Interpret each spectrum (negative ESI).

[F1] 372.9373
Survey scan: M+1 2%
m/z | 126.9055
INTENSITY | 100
Reads as inorganic or metal-containing ion. (p = 0.65). Retention 0.9 min. Energy setting: 37.

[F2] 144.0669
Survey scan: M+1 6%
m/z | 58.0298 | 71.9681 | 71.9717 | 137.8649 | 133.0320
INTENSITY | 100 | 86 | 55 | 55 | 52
Ion C6H10NO3-, likely [M-H]- of C6H11NO3; structure open. Much of the strong signal is not assigned to this ion. Retention 1.0 min. Energy setting: 37.

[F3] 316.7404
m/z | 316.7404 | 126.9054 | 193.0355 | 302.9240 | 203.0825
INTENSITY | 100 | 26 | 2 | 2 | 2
Reads as inorganic or metal-containing ion. (p = 0.65). Retention 1.0 min. Energy setting: 37.

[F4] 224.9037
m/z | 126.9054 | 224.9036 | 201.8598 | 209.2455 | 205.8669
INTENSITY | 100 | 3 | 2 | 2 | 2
Reads as inorganic or metal-containing ion. (p = 0.65). Retention 1.0 min. Energy setting: 37.

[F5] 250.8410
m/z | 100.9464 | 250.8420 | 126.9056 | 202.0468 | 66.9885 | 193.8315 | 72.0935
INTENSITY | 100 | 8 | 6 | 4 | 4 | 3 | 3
Reads as inorganic or metal-containing ion. (p = 0.65). Retention 1.0 min. Energy setting: 37.

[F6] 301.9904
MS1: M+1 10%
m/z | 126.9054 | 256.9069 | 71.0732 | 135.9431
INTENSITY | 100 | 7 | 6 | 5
Reads as inorganic or metal-containing ion. (p = 0.65). Retention 1.0 min. Energy setting: 37.

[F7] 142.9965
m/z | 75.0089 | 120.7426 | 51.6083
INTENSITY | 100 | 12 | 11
Tentative composition C3H4NaO5-. This ion alone may not settle the call. (p = 0.64). Retention 1.1 min. Energy setting: 37.
Peak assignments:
m/z 75.0089 C2H3O3- (loss of CHNaO2)

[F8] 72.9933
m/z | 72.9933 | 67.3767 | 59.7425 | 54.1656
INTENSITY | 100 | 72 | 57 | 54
Ion formula C2HO3-; adduct and structure open. Possibly formed in the source. Retention 1.1 min. Energy setting: 37.

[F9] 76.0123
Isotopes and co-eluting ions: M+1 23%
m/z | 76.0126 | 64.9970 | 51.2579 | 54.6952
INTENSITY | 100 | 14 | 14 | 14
Ion formula C2H3O3-; adduct and structure open. What was isolated is the M+1 isotope of that ion. Retention 1.1 min. Energy setting: 37.

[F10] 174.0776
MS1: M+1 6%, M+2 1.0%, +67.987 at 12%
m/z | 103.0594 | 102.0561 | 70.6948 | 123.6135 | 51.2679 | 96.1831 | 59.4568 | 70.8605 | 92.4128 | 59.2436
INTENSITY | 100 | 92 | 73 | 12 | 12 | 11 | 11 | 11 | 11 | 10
Ion C7H12NO4-, likely [M-H]- of C7H13NO4; structure open. Much of the strong signal is not assigned to this ion. Retention 1.1 min. Energy setting: 37.

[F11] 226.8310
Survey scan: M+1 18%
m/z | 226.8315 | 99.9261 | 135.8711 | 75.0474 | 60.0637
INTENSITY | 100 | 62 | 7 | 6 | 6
Reads as inorganic or metal-containing ion. (p = 0.65). Retention 1.1 min. Energy setting: 37.

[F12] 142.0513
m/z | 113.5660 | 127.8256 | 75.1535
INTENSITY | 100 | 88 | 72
Tentative composition C6H8NO3-. This ion alone may not settle the call. Much of the strong signal is not assigned to this ion. Retention 1.2 min. Energy setting: 37.

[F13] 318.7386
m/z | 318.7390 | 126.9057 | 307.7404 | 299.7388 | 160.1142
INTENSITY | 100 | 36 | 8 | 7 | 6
Reads as inorganic or metal-containing ion. (p = 0.65). Retention 1.2 min. Energy setting: 37.

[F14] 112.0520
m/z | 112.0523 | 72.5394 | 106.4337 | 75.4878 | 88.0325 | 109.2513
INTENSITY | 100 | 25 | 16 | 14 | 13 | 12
Ion formula C4H6N3O-; adduct and structure open. This scan alone may not settle the call. Retention 1.2 min. Energy setting: 37.

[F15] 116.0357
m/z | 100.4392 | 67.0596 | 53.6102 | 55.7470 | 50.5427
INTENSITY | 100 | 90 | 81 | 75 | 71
Ion formula C4H6NO3-; adduct and structure open. This scan alone may not settle the call. Much of the strong signal is not assigned to this ion. Retention 1.2 min. Energy setting: 37.

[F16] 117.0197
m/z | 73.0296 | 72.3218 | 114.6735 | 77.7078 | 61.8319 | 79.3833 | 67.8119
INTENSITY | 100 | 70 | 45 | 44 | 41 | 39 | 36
Ion formula C4H5O4-; adduct and structure open. This scan alone may not settle the call. The spectrum may be mixed. Retention 1.2 min. Energy setting: 37.

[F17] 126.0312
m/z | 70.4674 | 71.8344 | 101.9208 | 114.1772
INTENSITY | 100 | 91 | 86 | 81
Tentative composition C4H4N3O2-. This ion alone may not settle the call. Much of the strong signal is not assigned to this ion. The spectrum may be mixed. Retention 1.2 min. Energy setting: 37.

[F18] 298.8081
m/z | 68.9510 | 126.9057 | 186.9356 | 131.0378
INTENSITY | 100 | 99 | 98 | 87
Reads as inorganic or metal-containing ion. (p = 0.65). Retention 1.2 min. Energy setting: 37.

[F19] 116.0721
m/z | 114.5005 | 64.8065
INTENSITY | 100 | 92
Ion formula C5H10NO2-; adduct and structure open. This scan alone may not settle the call. Much of the strong signal is not assigned to this ion. The spectrum may be mixed. Retention 1.2 min. Energy setting: 37.

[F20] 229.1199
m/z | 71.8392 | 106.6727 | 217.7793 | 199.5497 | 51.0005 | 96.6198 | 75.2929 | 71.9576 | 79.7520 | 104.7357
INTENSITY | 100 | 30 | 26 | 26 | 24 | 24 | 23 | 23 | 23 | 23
Tentative composition C10H17N2O4-. Much of the strong signal is not assigned to this ion. The spectrum may be mixed. Retention 1.2 min. Energy setting: 37.

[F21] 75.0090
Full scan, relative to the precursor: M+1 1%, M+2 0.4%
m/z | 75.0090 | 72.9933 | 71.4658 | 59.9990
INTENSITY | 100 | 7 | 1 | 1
Ion formula C2H3O3-; adduct and structure open. Possibly formed in the source. Retention 1.3 min. Energy setting: 37.

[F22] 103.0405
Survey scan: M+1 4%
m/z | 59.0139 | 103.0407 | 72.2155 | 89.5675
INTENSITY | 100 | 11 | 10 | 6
Ion formula C4H7O3-; adduct and structure open. This scan alone may not settle the call. (p = 0.98). Retention 1.3 min. Energy setting: 37.
Peak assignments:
m/z 59.0139 C2H3O2- (loss of C2H4O)
m/z 103.0407 C4H7O3- precursor

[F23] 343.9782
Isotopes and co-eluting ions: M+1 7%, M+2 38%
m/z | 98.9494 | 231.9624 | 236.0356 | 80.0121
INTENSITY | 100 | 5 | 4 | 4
Reads as inorganic or metal-containing ion. (p = 0.65). Retention 1.4 min. Energy setting: 37.

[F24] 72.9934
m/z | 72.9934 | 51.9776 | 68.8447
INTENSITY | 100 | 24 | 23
Ion formula C2HO3-; adduct and structure open. Possibly formed in the source. Retention 1.5 min. Energy setting: 37.

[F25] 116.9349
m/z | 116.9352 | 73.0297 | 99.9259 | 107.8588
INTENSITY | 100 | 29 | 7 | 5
Tentative composition C3H2Br-. The spectrum may be mixed. Retention 1.5 min. Energy setting: 37.

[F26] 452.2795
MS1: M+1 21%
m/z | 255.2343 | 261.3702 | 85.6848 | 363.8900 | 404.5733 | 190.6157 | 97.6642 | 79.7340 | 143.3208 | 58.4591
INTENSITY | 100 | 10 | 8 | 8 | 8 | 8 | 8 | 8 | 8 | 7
Tentatively the lipid LPE 16:0 (C21H44NO7P, [M-H]-). This scan alone may not settle the call. (p = 0.53). Retention 1.6 min. Energy setting: 37.
Peak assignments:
m/z 255.2343 C16H31O2-

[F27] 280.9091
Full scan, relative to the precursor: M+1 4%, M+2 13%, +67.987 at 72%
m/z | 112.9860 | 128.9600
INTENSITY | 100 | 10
Likely salt cluster ion: C4H4O8NaK2-. (p = 0.94). Retention 1.6 min. Energy setting: 37.

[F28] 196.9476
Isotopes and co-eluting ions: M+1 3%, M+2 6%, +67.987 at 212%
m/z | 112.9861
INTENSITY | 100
Likely salt cluster ion: C3H3O6NaK-. (p = 0.97). Retention 1.6 min. Energy setting: 37.

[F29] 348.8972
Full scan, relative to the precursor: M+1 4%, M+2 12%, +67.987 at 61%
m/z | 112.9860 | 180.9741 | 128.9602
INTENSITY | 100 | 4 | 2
Likely salt cluster ion: C5H3O8F3NaK2-. (p = 0.91). Retention 1.6 min. Energy setting: 37.

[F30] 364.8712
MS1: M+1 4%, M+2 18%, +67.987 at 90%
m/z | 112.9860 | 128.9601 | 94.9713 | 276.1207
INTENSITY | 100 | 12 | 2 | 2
Reads as inorganic or metal-containing ion. (p = 0.65). Retention 1.6 min. Energy setting: 37.

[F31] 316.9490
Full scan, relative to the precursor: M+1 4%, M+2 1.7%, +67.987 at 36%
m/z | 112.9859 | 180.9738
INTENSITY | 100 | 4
Likely salt cluster ion: C5HO6F6Na2-. (p = 0.95). Retention 1.6 min. Energy setting: 37.

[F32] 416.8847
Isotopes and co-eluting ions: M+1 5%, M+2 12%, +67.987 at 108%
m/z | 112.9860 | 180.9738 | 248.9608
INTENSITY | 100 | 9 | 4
Likely salt cluster ion: C6H6O12Na3K2-. (p = 0.88). Retention 1.6 min. Energy setting: 37.

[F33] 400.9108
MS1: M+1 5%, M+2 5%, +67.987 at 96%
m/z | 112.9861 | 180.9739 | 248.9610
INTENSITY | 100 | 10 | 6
Likely salt cluster ion: C6O6F9NaK-. (p = 0.94). Retention 1.6 min. Energy setting: 37.

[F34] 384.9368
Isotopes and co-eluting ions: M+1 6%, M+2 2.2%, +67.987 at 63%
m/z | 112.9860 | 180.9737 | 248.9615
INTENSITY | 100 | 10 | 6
Likely salt cluster ion: C6O6F9Na2-. (p = 0.96). Retention 1.6 min. Energy setting: 37.

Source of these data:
Species: Mus musculus
Mass spectrometer: Thermo Q Exactive Plus Orbitrap
Genotype: wild type
Time: 60 min after glutamine
Material: primary hepatocytes
Treatment: 5 mM glutamine resupply after glutamine-free medium
Run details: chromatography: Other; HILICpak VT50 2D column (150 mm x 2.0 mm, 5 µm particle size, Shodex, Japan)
Data set: GLS2KO vs WT mouse hepatocytes
